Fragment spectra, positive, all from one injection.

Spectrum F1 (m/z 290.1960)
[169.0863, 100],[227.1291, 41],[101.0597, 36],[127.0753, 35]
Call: Likely formula C14H24O5 ([M+NH4]+, ion C14H28NO5+). The spectrum may be mixed. RT 1677 s. CE 30.

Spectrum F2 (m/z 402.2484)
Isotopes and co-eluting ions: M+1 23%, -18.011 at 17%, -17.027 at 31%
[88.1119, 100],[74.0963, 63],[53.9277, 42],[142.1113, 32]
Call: Best ion formula, uncertain: C20H36NO7+. This ion alone may not settle the call. RT 1677 s. CE 30.

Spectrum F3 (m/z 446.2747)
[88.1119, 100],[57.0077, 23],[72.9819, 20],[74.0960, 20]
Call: Best ion formula, uncertain: C22H40NO8+. This ion alone may not settle the call. The spectrum may be mixed. RT 1677 s. CE 30.

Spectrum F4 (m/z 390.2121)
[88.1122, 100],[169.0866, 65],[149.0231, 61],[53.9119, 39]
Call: Best ion formula, uncertain: C18H32NO8+. A better scan would help confirm this. The spectrum may be mixed. RT 1678 s. CE 30.

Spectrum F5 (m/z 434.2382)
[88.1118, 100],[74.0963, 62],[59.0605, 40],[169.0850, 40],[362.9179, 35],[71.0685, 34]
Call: Best ion formula, uncertain: C20H36NO9+. A better scan would help confirm this. The spectrum may be mixed. RT 1678 s. CE 30.

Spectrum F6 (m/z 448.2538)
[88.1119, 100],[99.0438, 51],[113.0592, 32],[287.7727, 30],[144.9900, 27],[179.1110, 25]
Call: Low-mass fragments fit 113.0592 C6H9O2+, 99.0438 C5H7O2+, 88.1119 C5H14N+. The spectrum may be mixed. RT 1678 s. CE 30.

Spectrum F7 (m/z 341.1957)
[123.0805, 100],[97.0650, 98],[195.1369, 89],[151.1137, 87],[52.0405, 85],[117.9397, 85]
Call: Precursor loses C6H10O4 to 195.1369. Fragments: 195.1369 C12H19O2+, 123.0805 C8H11O+, 97.0650 C6H9O+. Best ion formula, uncertain: C18H29O6+. The spectrum may be mixed. RT 1678 s. CE 30.

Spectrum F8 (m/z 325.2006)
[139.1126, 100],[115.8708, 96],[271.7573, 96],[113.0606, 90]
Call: Ion formula C18H29O5+; adduct and structure open. A better scan would help confirm this. Some main peaks are unassigned, so the spectrum may be mixed. The spectrum may be mixed. RT 1678 s. CE 30.

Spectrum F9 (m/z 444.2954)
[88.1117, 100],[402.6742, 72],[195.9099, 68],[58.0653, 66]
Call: Best ion formula, uncertain: C23H42NO7+. A better scan would help confirm this. The spectrum may be mixed. RT 1678 s. CE 30.

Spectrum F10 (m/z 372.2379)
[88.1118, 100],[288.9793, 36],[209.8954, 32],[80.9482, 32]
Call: Best ion formula, uncertain: C19H34NO6+. A better scan would help confirm this. The spectrum may be mixed. RT 1678 s. CE 30.

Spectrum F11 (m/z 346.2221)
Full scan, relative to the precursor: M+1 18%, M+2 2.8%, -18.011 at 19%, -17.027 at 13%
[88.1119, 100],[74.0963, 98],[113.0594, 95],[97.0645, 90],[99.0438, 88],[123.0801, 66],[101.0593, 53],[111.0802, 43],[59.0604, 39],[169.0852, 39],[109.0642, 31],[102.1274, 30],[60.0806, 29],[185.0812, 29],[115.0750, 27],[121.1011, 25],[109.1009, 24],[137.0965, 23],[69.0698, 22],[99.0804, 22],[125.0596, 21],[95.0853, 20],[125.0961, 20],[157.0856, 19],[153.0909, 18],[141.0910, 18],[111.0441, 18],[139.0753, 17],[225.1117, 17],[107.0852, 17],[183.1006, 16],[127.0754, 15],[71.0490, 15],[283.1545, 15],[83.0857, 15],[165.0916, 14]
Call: Best ion formula, uncertain: C17H32NO6+. A better scan would help confirm this. RT 1679 s. CE 30.
Ranked candidates for C17H28O6 [M+NH4]+: CCCCCCCCCCC(C(=O)O)C1(C(=O)O)CCC(=O)O1 0.21; not listed 0.79

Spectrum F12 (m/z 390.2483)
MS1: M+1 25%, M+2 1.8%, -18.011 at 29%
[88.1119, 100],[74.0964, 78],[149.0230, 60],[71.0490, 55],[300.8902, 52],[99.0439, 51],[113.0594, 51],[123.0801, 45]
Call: Best ion formula, uncertain: C19H36NO7+. RT 1679 s. CE 30.

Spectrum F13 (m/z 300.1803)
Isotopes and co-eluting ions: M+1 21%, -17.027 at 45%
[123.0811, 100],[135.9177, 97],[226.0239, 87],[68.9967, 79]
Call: Ion formula C15H26NO5+; adduct and structure open. A better scan would help confirm this. Some main peaks are unassigned, so the spectrum may be mixed. RT 1679 s. CE 30.

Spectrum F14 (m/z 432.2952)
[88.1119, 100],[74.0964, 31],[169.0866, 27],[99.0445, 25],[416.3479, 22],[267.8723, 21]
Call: Best ion formula, uncertain: C22H42NO7+. The spectrum may be mixed. RT 1679 s. CE 30.

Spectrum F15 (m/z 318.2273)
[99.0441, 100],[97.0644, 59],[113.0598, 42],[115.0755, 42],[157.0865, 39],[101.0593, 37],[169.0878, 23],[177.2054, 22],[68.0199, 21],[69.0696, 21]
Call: Best ion formula, uncertain: C16H32NO5+. The spectrum may be mixed. RT 1679 s. CE 30.

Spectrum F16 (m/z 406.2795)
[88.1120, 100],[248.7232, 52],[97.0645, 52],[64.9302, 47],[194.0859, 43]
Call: Best ion formula, uncertain: C20H40NO7+. A better scan would help confirm this. The spectrum may be mixed. RT 1679 s. CE 30.

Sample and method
Sample origin: Caenorhabditis elegans
Instrument: Thermo Orbitrap ID-X Tribrid
Time: day 1 adult
Method: positive mode lipidomics, C18
Medium: NGM plates with OP50, 51 mM NaCl
Genotype: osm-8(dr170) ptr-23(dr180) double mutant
Material: whole worms (day 1 adults)
Sample metadata: sample source: C.Elegans tissue
Project: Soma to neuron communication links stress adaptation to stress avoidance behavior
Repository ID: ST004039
